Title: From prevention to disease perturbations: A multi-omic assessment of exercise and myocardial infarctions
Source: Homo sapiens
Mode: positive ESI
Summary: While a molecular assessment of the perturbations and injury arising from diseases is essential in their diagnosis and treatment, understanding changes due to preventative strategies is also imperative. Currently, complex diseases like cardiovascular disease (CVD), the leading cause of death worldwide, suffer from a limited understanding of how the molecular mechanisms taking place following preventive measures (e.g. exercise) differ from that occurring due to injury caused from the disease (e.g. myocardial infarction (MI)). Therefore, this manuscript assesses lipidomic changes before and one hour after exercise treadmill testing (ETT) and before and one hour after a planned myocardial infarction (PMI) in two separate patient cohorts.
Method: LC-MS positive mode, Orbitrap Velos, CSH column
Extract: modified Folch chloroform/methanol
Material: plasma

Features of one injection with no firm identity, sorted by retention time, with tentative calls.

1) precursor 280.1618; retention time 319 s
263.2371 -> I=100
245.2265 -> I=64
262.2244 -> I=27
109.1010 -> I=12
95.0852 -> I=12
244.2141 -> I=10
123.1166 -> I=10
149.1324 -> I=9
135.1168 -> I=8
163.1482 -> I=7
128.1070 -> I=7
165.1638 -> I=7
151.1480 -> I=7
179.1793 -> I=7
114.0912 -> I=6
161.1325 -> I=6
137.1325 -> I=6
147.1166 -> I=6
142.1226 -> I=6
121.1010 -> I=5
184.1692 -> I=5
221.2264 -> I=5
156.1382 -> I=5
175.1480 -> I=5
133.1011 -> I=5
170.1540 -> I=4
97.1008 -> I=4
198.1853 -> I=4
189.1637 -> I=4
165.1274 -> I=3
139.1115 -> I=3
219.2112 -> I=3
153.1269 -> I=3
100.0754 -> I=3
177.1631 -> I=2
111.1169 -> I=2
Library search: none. No confident formula. By mass alone: 123.1166 C9H15+, 109.1010 C8H13+, 95.0852 C7H11+.

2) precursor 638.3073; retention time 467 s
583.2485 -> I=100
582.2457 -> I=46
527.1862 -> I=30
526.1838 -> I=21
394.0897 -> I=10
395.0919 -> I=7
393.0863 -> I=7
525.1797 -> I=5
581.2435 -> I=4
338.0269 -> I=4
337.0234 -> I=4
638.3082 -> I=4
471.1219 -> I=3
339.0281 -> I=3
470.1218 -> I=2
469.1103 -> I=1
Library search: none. No confident formula. Neutral losses: C4H8 to 582.2457.

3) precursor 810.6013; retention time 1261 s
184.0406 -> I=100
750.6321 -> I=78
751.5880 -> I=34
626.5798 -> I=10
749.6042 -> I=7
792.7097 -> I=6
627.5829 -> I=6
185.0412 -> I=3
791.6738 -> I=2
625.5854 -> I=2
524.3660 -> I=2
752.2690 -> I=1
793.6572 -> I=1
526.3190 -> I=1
Ion formula probably C46H85NO8P+. This scan alone may not settle the call.

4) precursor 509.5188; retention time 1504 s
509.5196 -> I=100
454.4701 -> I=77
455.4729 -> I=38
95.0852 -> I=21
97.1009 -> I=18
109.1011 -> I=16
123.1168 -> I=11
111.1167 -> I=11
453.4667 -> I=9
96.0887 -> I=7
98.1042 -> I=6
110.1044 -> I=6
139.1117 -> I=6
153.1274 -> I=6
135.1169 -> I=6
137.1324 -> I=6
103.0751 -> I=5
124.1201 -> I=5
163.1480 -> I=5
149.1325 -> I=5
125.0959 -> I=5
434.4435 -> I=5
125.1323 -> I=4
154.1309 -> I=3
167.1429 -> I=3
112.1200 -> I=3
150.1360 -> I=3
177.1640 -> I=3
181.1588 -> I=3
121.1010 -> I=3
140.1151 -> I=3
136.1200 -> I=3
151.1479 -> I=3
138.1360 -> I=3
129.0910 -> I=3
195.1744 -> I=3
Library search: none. No confident formula. By mass alone: 109.1011 C8H13+, 97.1009 C7H13+, 95.0852 C7H11+.
